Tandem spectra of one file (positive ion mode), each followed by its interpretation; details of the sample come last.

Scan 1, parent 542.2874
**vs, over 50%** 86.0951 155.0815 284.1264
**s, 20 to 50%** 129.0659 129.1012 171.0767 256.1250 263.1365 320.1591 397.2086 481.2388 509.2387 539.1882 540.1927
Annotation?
Low-mass fragments fit 155.0815 C7H11N2O2+, 129.0659 C5H9N2O2+. No confident formula. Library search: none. Elutes at 157 s.

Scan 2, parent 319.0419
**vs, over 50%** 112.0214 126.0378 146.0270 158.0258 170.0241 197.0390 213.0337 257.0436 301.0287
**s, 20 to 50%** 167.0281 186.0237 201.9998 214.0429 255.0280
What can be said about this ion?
Ion formula probably C11H15N2O5S2+. This scan alone may not settle the call. Elutes at 160 s.

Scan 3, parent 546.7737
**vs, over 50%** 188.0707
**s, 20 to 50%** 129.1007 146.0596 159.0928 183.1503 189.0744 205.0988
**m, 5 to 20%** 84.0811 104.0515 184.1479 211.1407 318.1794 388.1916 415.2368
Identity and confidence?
Low-mass fragments fit 84.0811 C5H10N+. No confident formula. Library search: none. Elutes at 160 s.

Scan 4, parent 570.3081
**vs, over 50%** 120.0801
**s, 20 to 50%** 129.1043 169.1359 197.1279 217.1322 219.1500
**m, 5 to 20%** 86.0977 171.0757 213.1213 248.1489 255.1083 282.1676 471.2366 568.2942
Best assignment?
Low-mass fragments fit 171.0757 C7H11N2O3+, 120.0801 C8H10N+. Possible markers: 120.0801 (phenylalanine immonium). No confident formula. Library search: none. Elutes at 165 s.

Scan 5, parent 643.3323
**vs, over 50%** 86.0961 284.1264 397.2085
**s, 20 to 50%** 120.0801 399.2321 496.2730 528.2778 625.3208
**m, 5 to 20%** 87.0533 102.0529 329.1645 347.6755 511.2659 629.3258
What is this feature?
Precursor loses H2O to 625.3208. Low-mass fragments fit 120.0801 C8H10N+, 86.0961 C5H12N+. Possible markers: 120.0801 (phenylalanine immonium), 86.0961 (leucine or isoleucine immonium). No confident formula. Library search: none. Elutes at 167 s.

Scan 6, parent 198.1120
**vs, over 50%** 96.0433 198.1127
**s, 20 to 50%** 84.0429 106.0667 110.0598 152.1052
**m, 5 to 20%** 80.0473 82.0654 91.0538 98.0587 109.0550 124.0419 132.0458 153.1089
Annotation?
Ion formula probably C10H16NO3+. Elutes at 168 s.

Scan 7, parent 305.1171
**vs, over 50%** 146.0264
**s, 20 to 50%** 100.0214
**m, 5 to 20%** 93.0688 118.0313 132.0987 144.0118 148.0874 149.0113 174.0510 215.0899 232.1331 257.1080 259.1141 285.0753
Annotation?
Ion formula probably C12H21N2O5S+. Class: Carboxylic acids and derivatives. Elutes at 170 s.
Assigned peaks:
m/z 215.0899 C10H15O5+
m/z 146.0264 C5H8NO2S+
m/z 144.0118 C5H6NO2S+
m/z 118.0313 C4H8NOS+
m/z 100.0214 C4H6NS+
m/z 93.0688 C7H9+
Structure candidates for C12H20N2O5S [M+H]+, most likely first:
CCC(C)C(NC(=O)C1(C)NC(C(=O)O)CS1)C(=O)O (in silico), p=4%
COC(=O)C(C)CN(C)C(=O)N1CCSCC1C(=O)O, p=4%
CCC(C)C(NC(=O)C1CSCC(C(=O)O)N1)C(=O)O (in silico), p=3%
other, p=89%

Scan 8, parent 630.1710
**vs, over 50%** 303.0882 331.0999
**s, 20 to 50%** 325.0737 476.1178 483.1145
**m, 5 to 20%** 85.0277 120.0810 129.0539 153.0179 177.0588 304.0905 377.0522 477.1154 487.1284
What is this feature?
Low-mass fragments fit 120.0810 C8H10N+, 85.0277 C4H5O2+. No confident formula. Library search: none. Elutes at 172 s.

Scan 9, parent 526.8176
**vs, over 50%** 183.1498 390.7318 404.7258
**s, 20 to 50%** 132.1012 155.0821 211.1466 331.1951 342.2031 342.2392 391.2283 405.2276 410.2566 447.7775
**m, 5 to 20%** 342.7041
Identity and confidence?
No confident formula. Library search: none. Elutes at 173 s.

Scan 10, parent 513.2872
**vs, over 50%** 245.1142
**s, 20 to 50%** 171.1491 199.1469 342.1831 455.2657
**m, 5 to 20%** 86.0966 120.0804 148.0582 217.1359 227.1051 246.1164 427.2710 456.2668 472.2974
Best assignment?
Low-mass fragments fit 171.1491 C9H19N2O+, 120.0804 C8H10N+, 86.0966 C5H12N+. Possible markers: 120.0804 (phenylalanine immonium). No confident formula. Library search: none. Elutes at 174 s.

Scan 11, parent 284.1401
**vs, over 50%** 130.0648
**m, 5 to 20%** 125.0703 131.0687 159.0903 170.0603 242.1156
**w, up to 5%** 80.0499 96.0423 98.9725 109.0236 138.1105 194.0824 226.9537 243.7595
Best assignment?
[M+H]+ of C16H17N3O2; a weak lead is cyclo(L-Trp-L-Pro), O=C1NC(Cc2c[nH]c3ccccc23)C(=O)N2CCCC12 or something close to it. This scan alone may not settle the call. Elutes at 174 s.
Assigned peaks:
m/z 170.0603 C11H8NO+
m/z 159.0903 C10H11N2+
m/z 130.0648 C9H8N+
m/z 125.0703 C6H9N2O+
Structure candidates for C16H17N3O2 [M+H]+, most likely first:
cyclo(L-Trp-L-Pro), O=C1NC(Cc2c[nH]c3ccccc23)C(=O)N2CCCC12, p=54%
other, p=46%

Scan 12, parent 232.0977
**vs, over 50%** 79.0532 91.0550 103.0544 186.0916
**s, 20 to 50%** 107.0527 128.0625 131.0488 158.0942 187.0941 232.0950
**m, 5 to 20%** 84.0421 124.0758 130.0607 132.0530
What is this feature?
Ion formula probably C13H14NO3+. Elutes at 175 s.

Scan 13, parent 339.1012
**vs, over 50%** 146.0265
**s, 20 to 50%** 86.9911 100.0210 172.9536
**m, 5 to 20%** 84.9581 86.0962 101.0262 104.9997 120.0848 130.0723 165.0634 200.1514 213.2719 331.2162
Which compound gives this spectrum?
Ion formula probably C15H19N2O5S+. Elutes at 176 s.
Assigned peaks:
m/z 146.0265 C5H8NO2S+
m/z 120.0848 C5H14NS+
m/z 104.9997 C3H5O2S+
m/z 100.0210 C4H6NS+
m/z 86.0962 C5H12N+

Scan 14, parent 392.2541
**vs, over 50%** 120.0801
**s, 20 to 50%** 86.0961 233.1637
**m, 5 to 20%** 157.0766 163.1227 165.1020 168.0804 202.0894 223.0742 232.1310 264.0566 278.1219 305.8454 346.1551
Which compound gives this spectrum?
[M+H]+ of C21H33N3O4; a weak lead is Leu-Phe-Ile, CCC(C)C(NC(=O)C(Cc1ccccc1)NC(=O)C(N)CC(C)C)C(=O)O or something close to it. Elutes at 178 s.
Assigned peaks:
m/z 233.1637 C14H21N2O+
m/z 168.0804 C12H10N+
m/z 165.1020 C9H13N2O+
m/z 163.1227 C10H15N2+
m/z 120.0801 C8H10N+
m/z 86.0961 C5H12N+
Structure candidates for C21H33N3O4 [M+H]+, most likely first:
Leu-Phe-Leu, CC(C)CC(N)C(=O)NC(Cc1ccccc1)C(=O)NC(CC(C)C)C(=O)O, p=16%
Ile-Phe-Leu, CCC(C)C(N)C(=O)NC(Cc1ccccc1)C(=O)NC(CC(C)C)C(=O)O, p=9%
Phe-Leu-Leu, CC(C)CC(NC(=O)C(CC(C)C)NC(=O)C(N)Cc1ccccc1)C(=O)O, p=7%
Leu-Phe-Ile, CCC(C)C(NC(=O)C(Cc1ccccc1)NC(=O)C(N)CC(C)C)C(=O)O, p=5%
Phe-Leu-Ile, CCC(C)C(NC(=O)C(CC(C)C)NC(=O)C(N)Cc1ccccc1)C(=O)O, p=5%
other, p=58%

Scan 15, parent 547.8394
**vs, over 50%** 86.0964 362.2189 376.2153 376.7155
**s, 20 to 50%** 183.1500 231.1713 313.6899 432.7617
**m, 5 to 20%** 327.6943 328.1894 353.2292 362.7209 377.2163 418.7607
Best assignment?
Low-mass fragments fit 86.0964 C5H12N+. Possible markers: 86.0964 (leucine or isoleucine immonium). No confident formula. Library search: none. Elutes at 181 s.

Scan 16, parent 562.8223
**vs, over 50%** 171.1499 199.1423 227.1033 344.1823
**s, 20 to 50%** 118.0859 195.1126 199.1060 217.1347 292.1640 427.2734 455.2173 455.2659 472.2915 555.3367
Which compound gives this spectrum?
Low-mass fragments fit 118.0859 C5H12NO2+. No confident formula. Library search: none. Elutes at 186 s.

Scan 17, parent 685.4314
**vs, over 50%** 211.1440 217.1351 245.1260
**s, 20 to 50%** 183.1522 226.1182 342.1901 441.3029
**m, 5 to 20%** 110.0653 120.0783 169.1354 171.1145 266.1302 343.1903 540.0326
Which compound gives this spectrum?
Ion formula probably C36H57N6O7+. This scan alone may not settle the call. Elutes at 200 s.
Assigned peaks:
m/z 441.3029 C17H41N6O7+
m/z 266.1302 C18H18O2+•
m/z 226.1182 C10H16N3O3+
m/z 211.1440 C11H19N2O2+
Structure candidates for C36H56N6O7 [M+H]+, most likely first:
CCC(C)C(NC(=O)C(NC(=O)C1CCCN1C(=O)C(Cc1ccccc1)NC(=O)C1CCCN1)C(C)CC)C(=O)NC(C(=O)O)C(C)C, p=13%
CCC(C)C(N)C(=O)N1CCCC1C(=O)NC(Cc1ccccc1)C(=O)N1CCCC1C(=O)NC(CC(C)C)C(=O)NC(C(=O)O)C(C)C (in silico), p=4%
other, p=83%

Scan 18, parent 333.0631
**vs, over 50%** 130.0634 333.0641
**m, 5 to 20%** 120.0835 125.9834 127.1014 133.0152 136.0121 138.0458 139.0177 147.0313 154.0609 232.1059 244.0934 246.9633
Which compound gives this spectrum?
No confident formula. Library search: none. Elutes at 204 s.

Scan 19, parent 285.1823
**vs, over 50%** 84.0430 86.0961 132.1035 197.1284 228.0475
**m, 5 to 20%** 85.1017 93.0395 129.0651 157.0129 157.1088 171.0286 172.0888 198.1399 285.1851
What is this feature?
Ion formula probably C14H25N2O4+. This scan alone may not settle the call. Elutes at 212 s.

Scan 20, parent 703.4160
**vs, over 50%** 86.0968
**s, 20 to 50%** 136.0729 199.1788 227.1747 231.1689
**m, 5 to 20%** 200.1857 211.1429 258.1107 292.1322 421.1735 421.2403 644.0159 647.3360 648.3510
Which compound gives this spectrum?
Low-mass fragments fit 86.0968 C5H12N+. Possible markers: 86.0968 (leucine or isoleucine immonium). No confident formula. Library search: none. Elutes at 215 s.

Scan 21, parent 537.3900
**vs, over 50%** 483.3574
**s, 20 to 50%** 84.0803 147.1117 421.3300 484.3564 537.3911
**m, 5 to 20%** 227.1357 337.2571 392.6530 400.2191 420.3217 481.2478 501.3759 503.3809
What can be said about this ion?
Likely formula C30H52N2O6 ([M+H]+, ion C30H53N2O6+). Elutes at 217 s.
Assigned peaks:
m/z 537.3911 C30H53N2O6+ (precursor)
m/z 483.3574 C30H47N2O3+
m/z 421.3300 C26H45O4+
m/z 420.3217 C26H44O4+•
m/z 337.2571 C17H37O6+
m/z 147.1117 C6H15N2O2+
m/z 84.0803 C5H10N+
Structure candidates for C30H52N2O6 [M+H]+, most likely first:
Lys-CA, CC(CCC(=O)NC(CCCCN)C(=O)O)C1CCC2C3C(O)CC4CC(O)CCC4(C)C3CC(O)C12C, p=19%
CC(CCC(=O)C(N)(CCCCN)C(=O)O)C1CCC2C3C(O)CC4CC(O)CCC4(C)C3CC(O)C12C, p=7%
other, p=74%

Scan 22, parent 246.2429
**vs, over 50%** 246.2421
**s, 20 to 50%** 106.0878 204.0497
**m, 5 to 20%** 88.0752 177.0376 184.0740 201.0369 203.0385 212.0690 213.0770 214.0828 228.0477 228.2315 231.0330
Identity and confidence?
Precursor loses H2O to 228.2315. Low-mass fragments fit 88.0752 C4H10NO+. No confident formula. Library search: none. Elutes at 219 s.

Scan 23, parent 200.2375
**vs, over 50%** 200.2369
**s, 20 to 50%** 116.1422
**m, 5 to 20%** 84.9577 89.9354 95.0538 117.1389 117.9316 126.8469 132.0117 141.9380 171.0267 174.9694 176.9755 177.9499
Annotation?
Ion formula probably C13H30N+. Elutes at 230 s.

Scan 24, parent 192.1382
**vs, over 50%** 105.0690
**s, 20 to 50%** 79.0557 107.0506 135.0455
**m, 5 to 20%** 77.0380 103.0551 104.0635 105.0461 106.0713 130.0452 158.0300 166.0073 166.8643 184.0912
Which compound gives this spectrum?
Ion formula probably C12H18NO+. The call may need more than this one scan. Elutes at 230 s.

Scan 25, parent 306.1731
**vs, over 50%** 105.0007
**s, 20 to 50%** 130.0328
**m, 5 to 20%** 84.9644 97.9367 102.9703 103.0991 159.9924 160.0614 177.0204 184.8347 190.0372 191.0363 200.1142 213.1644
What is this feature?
Ion formula probably C14H28NO4S+. This scan alone may not settle the call. Elutes at 235 s.

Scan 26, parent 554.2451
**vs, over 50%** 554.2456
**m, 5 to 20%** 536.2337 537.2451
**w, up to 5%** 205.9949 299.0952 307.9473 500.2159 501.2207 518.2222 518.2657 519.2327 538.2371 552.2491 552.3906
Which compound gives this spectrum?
Precursor loses H2O to 536.2337, 2 H2O to 518.2222. No confident formula. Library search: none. Elutes at 239 s.

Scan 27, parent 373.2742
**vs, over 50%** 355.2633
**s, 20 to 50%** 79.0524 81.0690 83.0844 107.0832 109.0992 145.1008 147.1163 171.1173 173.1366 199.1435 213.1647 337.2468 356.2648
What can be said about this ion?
Ion formula C24H37O3+; adduct and structure open. Much of the strong signal is not assigned to this ion. Elutes at 240 s.

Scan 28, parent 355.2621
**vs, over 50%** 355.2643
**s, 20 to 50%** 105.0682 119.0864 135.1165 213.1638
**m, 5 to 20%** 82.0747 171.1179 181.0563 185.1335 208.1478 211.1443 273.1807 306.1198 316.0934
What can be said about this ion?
Ion formula C24H35O2+; adduct and structure open. This scan alone may not settle the call. Elutes at 240 s.

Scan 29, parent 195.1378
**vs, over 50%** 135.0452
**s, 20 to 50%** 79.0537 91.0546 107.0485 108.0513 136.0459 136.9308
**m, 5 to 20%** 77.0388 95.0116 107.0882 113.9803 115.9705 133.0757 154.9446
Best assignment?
Likely formula C12H18O2 ([M+H]+, ion C12H19O2+). Much of the strong signal is not assigned to this ion. Elutes at 246 s.

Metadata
Species: Clostridiales bacterium oral taxon 876
Acquired on: maXis
Sample metadata: strain: Clostridiales sp. F0540; medium: fecal culture medium with bile salts; method: polar C18 reverse phase, positive ESI, maXis Q-ToF; extract: methanol; material: bacterial culture; time: 72 h anaerobic incubation
Data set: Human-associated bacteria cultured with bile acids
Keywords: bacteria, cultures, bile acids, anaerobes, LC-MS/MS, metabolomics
